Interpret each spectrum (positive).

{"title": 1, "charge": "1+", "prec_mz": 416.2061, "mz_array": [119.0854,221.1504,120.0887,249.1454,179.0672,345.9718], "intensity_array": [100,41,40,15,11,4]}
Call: Best ion formula, uncertain: C23H30NO6+. This scan alone may not settle the call. Much of the strong signal is not assigned to this ion. RT 513 s.

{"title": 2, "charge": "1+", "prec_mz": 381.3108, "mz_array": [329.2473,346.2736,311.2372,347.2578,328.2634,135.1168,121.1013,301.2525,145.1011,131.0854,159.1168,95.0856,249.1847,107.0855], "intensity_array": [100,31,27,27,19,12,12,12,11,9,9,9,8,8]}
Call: Neutral losses: H2O + NH3 to 346.2736. Fragments with one fitting formula: 159.1168 C12H15+, 145.1011 C11H13+, 135.1168 C10H15+, 131.0854 C10H11+, 121.1013 C9H13+, 107.0855 C8H11+, 95.0856 C7H11+. Candidate ion formulas, none certain: C22H41N2O3+, score 0.16. RT 579 s.

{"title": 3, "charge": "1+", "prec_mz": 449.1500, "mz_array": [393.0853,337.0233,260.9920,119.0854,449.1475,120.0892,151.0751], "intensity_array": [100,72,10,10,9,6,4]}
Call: Best ion formula, uncertain: C19H31O8P2+. This scan alone may not settle the call. Estimated probability 0.50. RT 520 s.
Structure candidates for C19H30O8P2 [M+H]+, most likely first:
- CC(C)(C)c1ccc(OP2(=O)OCC3(COP(=O)(O)OC3)CO2)c(C(C)(C)C)c1: 0.23
- not listed: 0.77
Peaks:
- m/z 449.1475 C19H31O8P2+ (precursor)
- m/z 393.0853 C15H23O8P2+ (C4H8 lost)
- m/z 337.0233 C11H15O8P2+ (C8H16 lost)
- m/z 260.9920 C5H11O8P2+ (C14H20 lost)
- m/z 151.0751 C9H11O2+
- m/z 119.0854 C9H11+

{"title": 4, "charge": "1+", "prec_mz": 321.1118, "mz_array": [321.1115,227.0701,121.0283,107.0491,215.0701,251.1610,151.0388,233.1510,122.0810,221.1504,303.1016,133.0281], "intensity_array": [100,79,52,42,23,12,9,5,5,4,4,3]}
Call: Likely formula C20H16O4 ([M+H]+, ion C20H17O4+). Estimated probability 0.89. RT 561 s.
Peaks:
- m/z 321.1115 C20H17O4+ (precursor)
- m/z 303.1016 C20H15O3+ (H2O lost)
- m/z 227.0701 C14H11O3+ (C6H6O lost)
- m/z 215.0701 C13H11O3+ (C7H6O lost)
- m/z 151.0388 C8H7O3+ (C12H10O lost)
- m/z 133.0281 C8H5O2+ (C12H12O2 lost)
- m/z 121.0283 C7H5O2+
- m/z 107.0491 C7H7O+

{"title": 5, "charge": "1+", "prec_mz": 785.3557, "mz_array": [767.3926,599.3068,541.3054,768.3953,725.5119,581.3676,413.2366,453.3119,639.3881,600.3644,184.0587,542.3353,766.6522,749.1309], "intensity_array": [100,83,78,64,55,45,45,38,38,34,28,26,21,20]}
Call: Composition C36H58NaO17+; not identified further. This scan alone may not settle the call. RT 546 s.

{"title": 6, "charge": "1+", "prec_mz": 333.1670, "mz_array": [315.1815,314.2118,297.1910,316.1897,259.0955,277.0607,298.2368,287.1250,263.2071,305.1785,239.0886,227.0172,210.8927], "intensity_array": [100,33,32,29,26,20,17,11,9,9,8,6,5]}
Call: Best ion formula, uncertain: C17H26NaO5+. This scan alone may not settle the call. Much of the strong signal is not assigned to this ion. RT 567 s.

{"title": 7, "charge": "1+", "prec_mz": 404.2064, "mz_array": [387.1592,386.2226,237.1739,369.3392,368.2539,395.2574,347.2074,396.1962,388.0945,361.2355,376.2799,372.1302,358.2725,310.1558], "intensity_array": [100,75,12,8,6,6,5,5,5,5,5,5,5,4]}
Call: Best ion formula, uncertain: C22H30NO6+. This scan alone may not settle the call. Much of the strong signal is not assigned to this ion. RT 568 s.

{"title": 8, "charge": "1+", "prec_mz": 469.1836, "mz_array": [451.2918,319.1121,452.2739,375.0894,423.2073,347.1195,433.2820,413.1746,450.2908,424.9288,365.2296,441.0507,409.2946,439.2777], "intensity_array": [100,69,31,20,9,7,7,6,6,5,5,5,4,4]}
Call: Best ion formula, uncertain: C24H30NaO8+. This scan alone may not settle the call. Much of the strong signal is not assigned to this ion. RT 550 s.

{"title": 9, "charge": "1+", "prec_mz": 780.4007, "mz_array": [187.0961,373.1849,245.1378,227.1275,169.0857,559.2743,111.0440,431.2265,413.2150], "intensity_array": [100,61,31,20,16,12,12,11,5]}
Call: Likely formula C36H58O17 ([M+NH4]+, ion C36H62NO17+). Estimated probability 0.75. RT 539 s.
Peaks:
- m/z 559.2743 C27H43O12+
- m/z 431.2265 C21H35O9+
- m/z 373.1849 C18H29O8+
- m/z 245.1378 C12H21O5+
- m/z 227.1275 C12H19O4+
- m/z 187.0961 C9H15O4+
- m/z 169.0857 C9H13O3+
- m/z 111.0440 C6H7O2+

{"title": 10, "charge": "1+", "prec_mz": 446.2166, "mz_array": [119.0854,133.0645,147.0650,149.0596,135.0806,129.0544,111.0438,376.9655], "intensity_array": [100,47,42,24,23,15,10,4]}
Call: Best ion formula, uncertain: C24H32NO7+. This scan alone may not settle the call. Estimated probability 0.70. RT 556 s.
Peaks:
- m/z 149.0596 C9H9O2+
- m/z 147.0650 C6H11O4+
- m/z 135.0806 C9H11O+
- m/z 133.0645 C9H9O+
- m/z 129.0544 C6H9O3+
- m/z 119.0854 C9H11+
- m/z 111.0438 C6H7O2+

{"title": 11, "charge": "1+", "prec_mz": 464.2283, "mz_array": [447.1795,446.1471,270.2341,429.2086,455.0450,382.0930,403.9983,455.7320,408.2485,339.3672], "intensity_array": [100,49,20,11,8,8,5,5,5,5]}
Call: Best ion formula, uncertain: C24H34NO8+. This scan alone may not settle the call. Much of the strong signal is not assigned to this ion. RT 502 s.

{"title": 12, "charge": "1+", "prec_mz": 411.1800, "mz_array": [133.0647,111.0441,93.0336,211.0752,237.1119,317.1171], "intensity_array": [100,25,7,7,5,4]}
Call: Likely formula C24H26O6 ([M+H]+, ion C24H27O6+). Estimated probability 0.73. RT 573 s.
Structure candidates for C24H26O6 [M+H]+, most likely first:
- CCc1ccc(C(=O)OC2COC3C(OC(=O)c4ccc(CC)cc4)COC23)cc1: 0.49
- not listed: 0.51
Peaks:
- m/z 317.1171 C21H17O3+ (C3H10O3 lost)
- m/z 237.1119 C13H17O4+ (C11H10O2 lost)
- m/z 211.0752 C14H11O2+
- m/z 133.0647 C9H9O+
- m/z 111.0441 C6H7O2+
- m/z 93.0336 C6H5O+

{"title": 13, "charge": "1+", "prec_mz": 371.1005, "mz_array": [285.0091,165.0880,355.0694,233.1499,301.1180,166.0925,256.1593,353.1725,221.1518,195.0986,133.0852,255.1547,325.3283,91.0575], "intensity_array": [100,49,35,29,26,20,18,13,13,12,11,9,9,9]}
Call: No annotation. RT 474 s.

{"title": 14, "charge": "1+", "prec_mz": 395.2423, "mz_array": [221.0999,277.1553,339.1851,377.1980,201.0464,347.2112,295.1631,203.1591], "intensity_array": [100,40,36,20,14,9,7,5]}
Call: Best ion formula, uncertain: C22H35O6+. Another ion of the same compound would help confirm this. Much of the strong signal is not assigned to this ion. RT 579 s.

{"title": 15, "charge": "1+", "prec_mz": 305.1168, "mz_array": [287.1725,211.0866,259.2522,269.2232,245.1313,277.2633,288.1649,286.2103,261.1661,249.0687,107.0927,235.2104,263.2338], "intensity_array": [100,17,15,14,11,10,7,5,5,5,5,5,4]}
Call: Composition C20H17O3+; not identified further. This scan alone may not settle the call. Much of the strong signal is not assigned to this ion. RT 563 s.

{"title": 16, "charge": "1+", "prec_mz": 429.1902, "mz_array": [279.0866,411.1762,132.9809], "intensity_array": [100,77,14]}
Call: Composition C24H29O7+; not identified further. This scan alone may not settle the call. Estimated probability 0.91. RT 579 s.
Peaks:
- m/z 279.0866 C14H15O6+ (C10H14O lost)

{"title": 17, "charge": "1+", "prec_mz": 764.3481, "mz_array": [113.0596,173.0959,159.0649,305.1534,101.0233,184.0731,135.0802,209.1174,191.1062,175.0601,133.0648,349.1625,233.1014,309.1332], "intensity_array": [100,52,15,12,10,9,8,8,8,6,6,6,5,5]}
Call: Likely formula C38H50O15 ([M+NH4]+, ion C38H54NO15+). Estimated probability 0.73. RT 569 s.
Peaks:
- m/z 309.1332 C16H21O6+
- m/z 305.1534 C21H21O2+
- m/z 233.1014 C10H17O6+
- m/z 209.1174 C12H17O3+
- m/z 191.1062 C12H15O2+
- m/z 175.0601 C7H11O5+
- m/z 173.0959 C12H13O+
- m/z 159.0649 C7H11O4+
- m/z 135.0802 C9H11O+
- m/z 133.0648 C9H9O+
- m/z 113.0596 C6H9O2+
- m/z 101.0233 C4H5O3+

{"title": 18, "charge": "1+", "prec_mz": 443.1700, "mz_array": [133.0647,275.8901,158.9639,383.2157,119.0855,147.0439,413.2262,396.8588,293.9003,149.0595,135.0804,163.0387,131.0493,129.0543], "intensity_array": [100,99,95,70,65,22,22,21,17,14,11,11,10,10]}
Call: Fragments with one fitting formula: 135.0804 C9H11O+, 129.0543 C6H9O3+, 119.0855 C9H11+. RT 469 s.

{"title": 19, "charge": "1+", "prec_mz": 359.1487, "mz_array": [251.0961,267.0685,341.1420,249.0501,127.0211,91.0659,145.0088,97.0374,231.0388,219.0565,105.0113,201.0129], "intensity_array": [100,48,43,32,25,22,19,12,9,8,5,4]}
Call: Best ion formula, uncertain: C20H23O6+. This scan alone may not settle the call. Much of the strong signal is not assigned to this ion. RT 490 s.

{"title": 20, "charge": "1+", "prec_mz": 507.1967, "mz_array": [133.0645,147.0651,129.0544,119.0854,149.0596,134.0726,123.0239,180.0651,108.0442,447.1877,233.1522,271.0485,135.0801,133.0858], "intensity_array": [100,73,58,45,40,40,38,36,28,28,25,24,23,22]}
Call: Fragments with one fitting formula: 147.0651 C6H11O4+, 135.0801 C9H11O+, 133.0858 C6H13O3+, 129.0544 C6H9O3+, 119.0854 C9H11+, 108.0442 C6H6NO+. Often a marker: 133.0858 (polyethylene glycol unit); isomers are possible. RT 543 s.

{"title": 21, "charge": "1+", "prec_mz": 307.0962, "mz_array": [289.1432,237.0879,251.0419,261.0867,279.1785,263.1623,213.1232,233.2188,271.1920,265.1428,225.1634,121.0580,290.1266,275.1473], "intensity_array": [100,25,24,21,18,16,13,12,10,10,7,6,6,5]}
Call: Composition C19H15O4+; not identified further. This scan alone may not settle the call. Much of the strong signal is not assigned to this ion. RT 516 s.

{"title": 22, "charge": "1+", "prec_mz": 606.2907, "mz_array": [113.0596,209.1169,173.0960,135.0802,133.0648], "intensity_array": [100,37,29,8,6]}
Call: Likely formula C31H40O11 ([M+NH4]+, ion C31H44NO11+). Estimated probability 0.80. RT 548 s.
Peaks:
- m/z 209.1169 C12H17O3+
- m/z 173.0960 C12H13O+
- m/z 135.0802 C9H11O+
- m/z 133.0648 C9H9O+
- m/z 113.0596 C6H9O2+

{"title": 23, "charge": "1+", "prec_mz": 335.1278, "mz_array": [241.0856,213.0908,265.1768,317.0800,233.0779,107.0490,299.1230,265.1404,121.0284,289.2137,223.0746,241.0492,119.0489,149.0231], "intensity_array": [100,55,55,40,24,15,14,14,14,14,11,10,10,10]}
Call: Best ion formula, uncertain: C21H19O4+. Estimated probability 0.59. RT 554 s.
Peaks:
- m/z 241.0856 C15H13O3+ (C6H6O lost)
- m/z 241.0492 C14H9O4+ (C7H10 lost)
- m/z 223.0746 C15H11O2+ (C6H8O2 lost)
- m/z 213.0908 C14H13O2+ (C7H6O2 lost)
- m/z 149.0231 C8H5O3+ (C13H14O lost)
- m/z 121.0284 C7H5O2+
- m/z 119.0489 C8H7O+
- m/z 107.0490 C7H7O+

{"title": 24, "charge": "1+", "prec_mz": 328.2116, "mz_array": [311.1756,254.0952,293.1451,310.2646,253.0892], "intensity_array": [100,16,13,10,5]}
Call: Composition C17H30NO5+; not identified further. This scan alone may not settle the call. RT 541 s.

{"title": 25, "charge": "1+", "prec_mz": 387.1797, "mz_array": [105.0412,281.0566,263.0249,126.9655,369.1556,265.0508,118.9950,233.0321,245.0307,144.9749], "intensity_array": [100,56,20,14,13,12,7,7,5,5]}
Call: Best ion formula, uncertain: C22H27O6+. This scan alone may not settle the call. Much of the strong signal is not assigned to this ion. RT 565 s.

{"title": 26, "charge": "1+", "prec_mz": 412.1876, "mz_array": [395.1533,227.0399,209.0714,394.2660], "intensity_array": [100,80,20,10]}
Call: Composition C21H31ClNO5+; not identified further. This scan alone may not settle the call. RT 538 s.

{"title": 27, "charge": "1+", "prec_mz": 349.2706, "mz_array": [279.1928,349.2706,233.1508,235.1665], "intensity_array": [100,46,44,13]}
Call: Candidate ion formulas, none certain: C20H38NaO3+, score 0.24. RT 546 s.

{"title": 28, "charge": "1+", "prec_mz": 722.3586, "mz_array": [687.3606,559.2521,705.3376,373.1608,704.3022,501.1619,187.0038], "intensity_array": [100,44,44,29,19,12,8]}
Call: Best ion formula, uncertain: C33H56NO16+. This scan alone may not settle the call. Much of the strong signal is not assigned to this ion. RT 524 s.

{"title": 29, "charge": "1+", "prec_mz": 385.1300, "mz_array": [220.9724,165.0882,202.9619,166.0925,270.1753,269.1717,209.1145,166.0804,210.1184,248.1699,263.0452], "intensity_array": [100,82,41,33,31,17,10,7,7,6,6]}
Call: Candidate ion formulas, none certain: C16H26NaO7S+, score 0.10. RT 494 s.

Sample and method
Organism or sample type: Homo sapiens
MS platform: LTQ Orbitrap Velos
Study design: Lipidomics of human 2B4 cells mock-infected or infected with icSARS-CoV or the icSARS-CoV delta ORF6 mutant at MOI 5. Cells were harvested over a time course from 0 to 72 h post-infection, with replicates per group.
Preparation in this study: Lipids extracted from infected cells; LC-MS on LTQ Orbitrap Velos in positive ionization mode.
Dose: MOI 5
Method: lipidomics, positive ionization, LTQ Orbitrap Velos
Material: cells
Strain: 2B4
Time: 24 h post-infection
Treatment: icSARS-CoV delta ORF6 mutant infection
Title: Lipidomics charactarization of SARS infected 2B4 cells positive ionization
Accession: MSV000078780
